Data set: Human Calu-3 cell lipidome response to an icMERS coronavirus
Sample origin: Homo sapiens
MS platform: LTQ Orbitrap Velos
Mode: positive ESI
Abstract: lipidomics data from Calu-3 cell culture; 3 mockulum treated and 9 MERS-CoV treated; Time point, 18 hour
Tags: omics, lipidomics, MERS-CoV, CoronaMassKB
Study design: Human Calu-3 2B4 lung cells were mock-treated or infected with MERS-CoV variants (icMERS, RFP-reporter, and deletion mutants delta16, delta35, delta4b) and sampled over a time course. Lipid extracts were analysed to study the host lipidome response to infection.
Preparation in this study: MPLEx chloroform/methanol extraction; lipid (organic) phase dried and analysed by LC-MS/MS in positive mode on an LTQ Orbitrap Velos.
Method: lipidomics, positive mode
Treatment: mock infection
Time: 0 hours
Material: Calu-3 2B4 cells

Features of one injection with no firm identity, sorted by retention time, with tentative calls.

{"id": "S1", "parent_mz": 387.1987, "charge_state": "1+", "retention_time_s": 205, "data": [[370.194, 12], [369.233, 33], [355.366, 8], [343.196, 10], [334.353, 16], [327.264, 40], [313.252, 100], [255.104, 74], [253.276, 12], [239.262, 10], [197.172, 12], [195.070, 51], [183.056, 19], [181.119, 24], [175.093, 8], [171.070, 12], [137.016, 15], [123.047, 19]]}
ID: Ion formula probably C17H32NaO8+. A better scan would help confirm this. Some main peaks are unassigned, so the spectrum may be mixed.

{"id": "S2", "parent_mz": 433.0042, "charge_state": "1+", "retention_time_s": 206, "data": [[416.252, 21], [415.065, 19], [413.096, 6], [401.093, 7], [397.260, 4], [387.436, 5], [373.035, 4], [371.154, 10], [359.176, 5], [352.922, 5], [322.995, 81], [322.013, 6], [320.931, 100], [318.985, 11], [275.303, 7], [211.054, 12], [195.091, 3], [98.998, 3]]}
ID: Reads as inorganic or metal-containing ion. A better scan would help confirm this.

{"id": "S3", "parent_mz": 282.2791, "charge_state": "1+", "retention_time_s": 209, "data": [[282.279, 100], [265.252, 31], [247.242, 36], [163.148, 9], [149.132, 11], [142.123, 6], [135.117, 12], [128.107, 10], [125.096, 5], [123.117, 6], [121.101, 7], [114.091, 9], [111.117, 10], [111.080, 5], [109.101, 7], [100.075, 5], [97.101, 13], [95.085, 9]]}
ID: Tentatively the lipid FA 18:1 amide (C18H35NO, [M+H]+).
Annotated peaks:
- m/z 95.085 C7H11+
- m/z 97.101 C7H13+
- m/z 100.075 C5H10NO+
- m/z 109.101 C8H13+
- m/z 111.080 C7H11O+
- m/z 111.117 C8H15+
- m/z 114.091 C6H12NO+
- m/z 121.101 C9H13+
- m/z 123.117 C9H15+
- m/z 125.096 C8H13O+
- m/z 128.107 C7H14NO+
- m/z 135.117 C10H15+
- m/z 142.123 C8H16NO+
- m/z 149.132 C11H17+
- m/z 247.242 C18H31+
- m/z 265.252 C18H33O+
- m/z 282.279 C18H36NO+ (precursor)

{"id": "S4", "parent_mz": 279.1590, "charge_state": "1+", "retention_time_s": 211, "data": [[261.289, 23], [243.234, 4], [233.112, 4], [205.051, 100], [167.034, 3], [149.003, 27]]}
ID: Composition C16H23O4+; not identified further. A better scan would help confirm this. Some main peaks are unassigned, so the spectrum may be mixed.

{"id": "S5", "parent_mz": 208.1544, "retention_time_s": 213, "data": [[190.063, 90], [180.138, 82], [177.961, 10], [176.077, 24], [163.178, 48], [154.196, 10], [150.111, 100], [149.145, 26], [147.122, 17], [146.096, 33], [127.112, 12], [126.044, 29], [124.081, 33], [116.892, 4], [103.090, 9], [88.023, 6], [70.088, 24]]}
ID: Ion formula probably C9H22NO4+. A better scan would help confirm this. Some main peaks are unassigned, so the spectrum may be mixed.

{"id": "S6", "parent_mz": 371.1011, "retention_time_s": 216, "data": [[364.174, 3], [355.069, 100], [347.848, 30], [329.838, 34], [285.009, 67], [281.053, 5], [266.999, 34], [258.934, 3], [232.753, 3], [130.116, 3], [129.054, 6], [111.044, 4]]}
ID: Reads as siloxane background ion.

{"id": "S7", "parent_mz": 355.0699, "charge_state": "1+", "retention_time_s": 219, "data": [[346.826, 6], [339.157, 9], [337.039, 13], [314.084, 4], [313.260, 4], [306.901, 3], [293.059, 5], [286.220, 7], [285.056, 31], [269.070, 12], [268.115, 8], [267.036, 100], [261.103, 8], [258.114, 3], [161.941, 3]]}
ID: Reads as siloxane background ion. A better scan would help confirm this.

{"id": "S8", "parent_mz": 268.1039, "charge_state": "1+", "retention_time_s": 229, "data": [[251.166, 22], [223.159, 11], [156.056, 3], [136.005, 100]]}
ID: Ion formula probably C10H14N5O4+. A better scan would help confirm this. Some main peaks are unassigned, so the spectrum may be mixed.

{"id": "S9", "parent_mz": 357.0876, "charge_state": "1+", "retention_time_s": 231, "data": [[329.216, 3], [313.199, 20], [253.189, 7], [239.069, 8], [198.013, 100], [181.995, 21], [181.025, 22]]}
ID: [M+Na]+ of C16H18N2O4S; probably Penicillin G, CC1(C)SC2C(NC(=O)Cc3ccccc3)C(=O)N2C1C(=O)O or a near isomer. Class: Peptidomimetics. A better scan would help confirm this.
Possible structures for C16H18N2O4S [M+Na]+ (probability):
- Penicillin G, CC1(C)SC2C(NC(=O)Cc3ccccc3)C(=O)N2C1C(=O)O 0.83
- not listed 0.17

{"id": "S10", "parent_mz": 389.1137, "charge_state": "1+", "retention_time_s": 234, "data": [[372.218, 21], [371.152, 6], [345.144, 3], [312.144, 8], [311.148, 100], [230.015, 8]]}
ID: Tentatively COC(=O)C(NC(=O)Cc1ccccc1)C1NC(C(=O)O)C(C)(C)S1 (C17H22N2O5S, [M+Na]+). Another ion of the same compound would help confirm this.
Annotated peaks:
- m/z 311.148 C17H22NNaO3+•

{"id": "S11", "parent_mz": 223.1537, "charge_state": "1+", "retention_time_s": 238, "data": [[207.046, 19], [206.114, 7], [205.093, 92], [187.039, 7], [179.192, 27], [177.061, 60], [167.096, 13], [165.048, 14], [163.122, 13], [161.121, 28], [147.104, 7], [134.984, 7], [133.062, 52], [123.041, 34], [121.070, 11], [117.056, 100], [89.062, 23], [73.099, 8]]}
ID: Composition C10H23O5+; not identified further. A better scan would help confirm this. Some main peaks are unassigned, so the spectrum may be mixed.

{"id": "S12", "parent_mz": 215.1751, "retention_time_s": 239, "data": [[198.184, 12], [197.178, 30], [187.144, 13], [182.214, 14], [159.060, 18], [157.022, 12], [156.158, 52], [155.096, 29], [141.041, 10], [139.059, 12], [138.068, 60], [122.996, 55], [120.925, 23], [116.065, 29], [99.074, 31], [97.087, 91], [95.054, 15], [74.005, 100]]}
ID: Composition C11H23N2O2+; not identified further. A better scan would help confirm this. Some main peaks are unassigned, so the spectrum may be mixed.

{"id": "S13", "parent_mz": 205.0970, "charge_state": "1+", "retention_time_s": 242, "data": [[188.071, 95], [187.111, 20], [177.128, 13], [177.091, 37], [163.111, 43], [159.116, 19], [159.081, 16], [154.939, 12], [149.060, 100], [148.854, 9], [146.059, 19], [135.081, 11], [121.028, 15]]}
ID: Tentatively Tryptophan, NC(Cc1c[nH]c2ccccc12)C(=O)O or a related isomer (C11H12N2O2, [M+H]+). Class: Indoles and derivatives.
Annotated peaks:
- m/z 121.028 C7H5O2+
- m/z 135.081 C9H11O+
- m/z 146.059 C9H8NO+
- m/z 149.060 C9H9O2+
- m/z 188.071 C11H10NO2+
Possible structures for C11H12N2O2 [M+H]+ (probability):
- Tryptophan, NC(Cc1c[nH]c2ccccc12)C(=O)O 0.45
- 2-(1H-indol-3-ylmethylamino)acetic acid, O=C(O)CNCc1c[nH]c2ccccc12 0.06
- not listed 0.49

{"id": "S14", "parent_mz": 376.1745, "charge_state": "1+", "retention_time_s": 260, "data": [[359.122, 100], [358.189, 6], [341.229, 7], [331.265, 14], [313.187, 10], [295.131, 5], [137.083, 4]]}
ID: Ion formula probably C20H26NO6+. A better scan would help confirm this. Some main peaks are unassigned, so the spectrum may be mixed.

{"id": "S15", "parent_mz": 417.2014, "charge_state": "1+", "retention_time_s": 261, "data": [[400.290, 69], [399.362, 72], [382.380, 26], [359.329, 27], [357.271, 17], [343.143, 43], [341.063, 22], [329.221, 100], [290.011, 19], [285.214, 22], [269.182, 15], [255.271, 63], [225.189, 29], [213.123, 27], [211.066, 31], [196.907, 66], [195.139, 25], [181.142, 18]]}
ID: Ion formula probably C22H29N2O6+. Some main peaks are unassigned, so the spectrum may be mixed.

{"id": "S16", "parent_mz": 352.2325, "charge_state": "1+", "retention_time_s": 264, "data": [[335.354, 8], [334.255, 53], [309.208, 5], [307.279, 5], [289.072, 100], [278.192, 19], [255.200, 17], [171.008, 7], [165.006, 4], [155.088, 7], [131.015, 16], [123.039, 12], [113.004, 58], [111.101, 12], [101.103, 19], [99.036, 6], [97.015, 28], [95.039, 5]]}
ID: Composition C16H34NO7+; not identified further. A better scan would help confirm this. Some main peaks are unassigned, so the spectrum may be mixed.

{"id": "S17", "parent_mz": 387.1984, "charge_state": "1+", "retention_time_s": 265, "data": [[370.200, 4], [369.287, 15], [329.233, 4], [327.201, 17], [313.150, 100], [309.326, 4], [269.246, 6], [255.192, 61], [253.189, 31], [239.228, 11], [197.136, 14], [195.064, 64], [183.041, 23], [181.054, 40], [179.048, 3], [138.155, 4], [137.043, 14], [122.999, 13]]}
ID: Ion formula probably C17H32NaO8+. A better scan would help confirm this. Some main peaks are unassigned, so the spectrum may be mixed.

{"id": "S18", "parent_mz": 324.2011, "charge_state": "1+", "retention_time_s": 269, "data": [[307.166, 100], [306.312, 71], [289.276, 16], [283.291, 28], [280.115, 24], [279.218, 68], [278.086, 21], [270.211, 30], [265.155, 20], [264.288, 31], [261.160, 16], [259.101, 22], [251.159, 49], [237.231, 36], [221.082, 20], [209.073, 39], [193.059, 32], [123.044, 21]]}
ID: Ion formula probably C14H30NO7+. The call may need more than this one scan. Some main peaks are unassigned, so the spectrum may be mixed.

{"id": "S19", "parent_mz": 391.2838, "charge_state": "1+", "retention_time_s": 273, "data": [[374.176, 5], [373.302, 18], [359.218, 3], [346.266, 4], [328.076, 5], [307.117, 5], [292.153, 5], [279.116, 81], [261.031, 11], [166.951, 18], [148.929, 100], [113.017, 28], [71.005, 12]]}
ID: Ion formula probably C24H39O4+. A better scan would help confirm this. Some main peaks are unassigned, so the spectrum may be mixed.

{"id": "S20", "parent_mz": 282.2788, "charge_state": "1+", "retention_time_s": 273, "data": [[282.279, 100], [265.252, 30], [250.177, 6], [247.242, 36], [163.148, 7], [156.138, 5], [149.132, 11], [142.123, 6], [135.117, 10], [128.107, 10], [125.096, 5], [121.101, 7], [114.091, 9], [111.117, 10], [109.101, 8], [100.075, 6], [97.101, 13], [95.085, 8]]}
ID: Tentatively the lipid FA 18:1 amide (C18H35NO, [M+H]+).
Annotated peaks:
- m/z 95.085 C7H11+
- m/z 97.101 C7H13+
- m/z 100.075 C5H10NO+
- m/z 109.101 C8H13+
- m/z 111.117 C8H15+
- m/z 114.091 C6H12NO+
- m/z 121.101 C9H13+
- m/z 125.096 C8H13O+
- m/z 128.107 C7H14NO+
- m/z 135.117 C10H15+
- m/z 142.123 C8H16NO+
- m/z 149.132 C11H17+
- m/z 156.138 C9H18NO+
- m/z 247.242 C18H31+
- m/z 265.252 C18H33O+
- m/z 282.279 C18H36NO+ (precursor)

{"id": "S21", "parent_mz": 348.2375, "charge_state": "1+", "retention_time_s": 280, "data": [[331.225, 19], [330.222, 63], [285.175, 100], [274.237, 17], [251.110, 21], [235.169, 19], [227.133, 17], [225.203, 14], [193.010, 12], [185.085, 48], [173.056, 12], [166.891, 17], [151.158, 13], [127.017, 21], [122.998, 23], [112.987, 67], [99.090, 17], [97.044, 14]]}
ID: Ion formula probably C17H34NO6+. A better scan would help confirm this. Some main peaks are unassigned, so the spectrum may be mixed.

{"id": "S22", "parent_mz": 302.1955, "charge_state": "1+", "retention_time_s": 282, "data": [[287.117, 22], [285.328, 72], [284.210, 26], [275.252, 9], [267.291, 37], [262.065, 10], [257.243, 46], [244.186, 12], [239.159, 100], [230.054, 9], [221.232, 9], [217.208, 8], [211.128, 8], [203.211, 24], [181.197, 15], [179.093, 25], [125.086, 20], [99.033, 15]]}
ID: Ion formula probably C15H28NO5+. A better scan would help confirm this. Some main peaks are unassigned, so the spectrum may be mixed.

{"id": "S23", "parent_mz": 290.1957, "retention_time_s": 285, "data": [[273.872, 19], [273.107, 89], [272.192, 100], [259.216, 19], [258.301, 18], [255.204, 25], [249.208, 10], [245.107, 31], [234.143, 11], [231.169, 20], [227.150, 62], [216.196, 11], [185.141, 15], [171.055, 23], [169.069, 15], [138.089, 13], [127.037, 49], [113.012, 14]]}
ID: Losses from the precursor: C2H2O3 to 216.196.

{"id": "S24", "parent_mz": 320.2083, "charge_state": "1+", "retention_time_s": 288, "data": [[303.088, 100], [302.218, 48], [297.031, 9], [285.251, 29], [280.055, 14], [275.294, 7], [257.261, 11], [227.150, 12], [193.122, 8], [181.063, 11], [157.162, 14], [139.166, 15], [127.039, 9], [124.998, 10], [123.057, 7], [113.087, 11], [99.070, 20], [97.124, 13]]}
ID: Not annotated.

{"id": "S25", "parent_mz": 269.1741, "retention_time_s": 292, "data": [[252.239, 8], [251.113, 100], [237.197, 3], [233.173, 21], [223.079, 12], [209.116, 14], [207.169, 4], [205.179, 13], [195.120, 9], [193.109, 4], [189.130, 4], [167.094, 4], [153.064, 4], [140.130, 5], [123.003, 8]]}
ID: Composition C15H25O4+; not identified further. A better scan would help confirm this. Some main peaks are unassigned, so the spectrum may be mixed.
